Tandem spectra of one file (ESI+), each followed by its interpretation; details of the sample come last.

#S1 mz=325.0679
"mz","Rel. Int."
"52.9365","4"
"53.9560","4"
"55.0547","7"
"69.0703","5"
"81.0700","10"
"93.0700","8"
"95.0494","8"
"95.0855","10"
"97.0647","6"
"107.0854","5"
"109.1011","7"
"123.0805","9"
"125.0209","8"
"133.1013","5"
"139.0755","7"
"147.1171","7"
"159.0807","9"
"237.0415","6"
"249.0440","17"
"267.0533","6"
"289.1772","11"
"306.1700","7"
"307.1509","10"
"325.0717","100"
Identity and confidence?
Fragments with one fitting formula: 139.0755 C8H11O2+, 123.0805 C8H11O+, 109.1011 C8H13+, 107.0854 C8H11+, 97.0647 C6H9O+, 95.0855 C7H11+, 95.0494 C6H7O+, 93.0700 C7H9+, 81.0700 C6H9+, 69.0703 C5H9+, 55.0547 C4H7+. Elutes at 3.4 min.

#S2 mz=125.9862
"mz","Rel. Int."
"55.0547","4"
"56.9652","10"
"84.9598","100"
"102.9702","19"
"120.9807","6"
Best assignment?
Likely calcium adduct ion: CaC3H4NO2+. Elutes at 3.3 min.

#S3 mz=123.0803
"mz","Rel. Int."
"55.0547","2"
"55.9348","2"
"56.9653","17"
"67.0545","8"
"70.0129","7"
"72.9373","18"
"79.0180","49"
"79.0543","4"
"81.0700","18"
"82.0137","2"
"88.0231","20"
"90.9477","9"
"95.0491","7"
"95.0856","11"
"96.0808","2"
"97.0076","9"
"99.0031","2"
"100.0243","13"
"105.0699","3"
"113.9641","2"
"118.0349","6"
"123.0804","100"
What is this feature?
C8H11O+; most likely C8H10O as [M+H]+. No structure assigned. Elutes at 3.3 min.

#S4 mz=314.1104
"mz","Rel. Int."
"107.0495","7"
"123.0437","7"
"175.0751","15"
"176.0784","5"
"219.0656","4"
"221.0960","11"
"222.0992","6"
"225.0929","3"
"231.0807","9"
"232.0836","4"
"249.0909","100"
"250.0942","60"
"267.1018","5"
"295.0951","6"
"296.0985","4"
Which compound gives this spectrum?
Ion formula probably C18H17O5+. The selected precursor is its M+1 isotope peak. Elutes at 3.3 min.

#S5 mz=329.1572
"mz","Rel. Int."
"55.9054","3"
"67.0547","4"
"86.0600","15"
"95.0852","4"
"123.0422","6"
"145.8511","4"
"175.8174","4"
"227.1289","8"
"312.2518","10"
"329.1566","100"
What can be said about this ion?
Ion formula probably C19H22NO4+. The selected precursor is its M+1 isotope peak. Elutes at 3.3 min.

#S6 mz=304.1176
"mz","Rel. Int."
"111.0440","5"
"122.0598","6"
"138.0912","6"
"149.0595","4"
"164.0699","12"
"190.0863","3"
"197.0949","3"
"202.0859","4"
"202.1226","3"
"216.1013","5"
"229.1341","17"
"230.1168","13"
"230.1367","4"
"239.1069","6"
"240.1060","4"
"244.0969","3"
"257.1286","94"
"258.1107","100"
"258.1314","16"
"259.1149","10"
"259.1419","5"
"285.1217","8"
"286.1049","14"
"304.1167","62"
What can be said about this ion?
Neutral losses: C2H2O3 to 230.1168. Fragments with one fitting formula: 138.0912 C8H12NO+, 122.0598 C7H8NO+. Elutes at 3.3 min.

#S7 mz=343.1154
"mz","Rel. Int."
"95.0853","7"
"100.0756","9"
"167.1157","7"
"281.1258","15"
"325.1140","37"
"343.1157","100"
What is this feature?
Fragments with one fitting formula: 100.0756 C5H10NO+, 95.0853 C7H11+. Elutes at 3.3 min.

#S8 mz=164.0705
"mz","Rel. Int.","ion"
"72.9373","7",""
"79.0544","7","C6H7+ (C3H3NO2 lost)"
"81.0700","12","C6H9+ (C3HNO2 lost)"
"91.0543","7","C7H7+ (C2H3NO2 lost)"
"93.0700","11","C7H9+ (C2HNO2 lost)"
"100.0243","4",""
"105.0698","10","C8H9+ (CHNO2 lost)"
"107.0853","11",""
"108.0808","4",""
"109.0649","5","C7H9O+ (C2HNO lost)"
"113.9638","11",""
"119.0854","11",""
"121.1009","13",""
"123.0800","5",""
"131.9743","7",""
"135.1161","3",""
"136.0756","100","C8H10NO+ (CO lost)"
"141.9781","5",""
"145.1011","4",""
"147.1167","22",""
"164.0706","26","C9H10NO2+ precursor"
What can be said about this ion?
Ion formula probably C9H10NO2+. Elutes at 3.3 min.

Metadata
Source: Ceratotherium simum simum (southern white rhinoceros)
MS platform: Q Exactive
Sample: setting: zoo; sex: female; material: feces; extract: methanol-water (1:1); method: C18 reverse phase, positive ESI, Q Exactive; health: healthy; latitude and longitude as deposited: 32.88 N, 117.23 W
Data set: SD Zoo - Rhino fecal samples 2019
MassIVE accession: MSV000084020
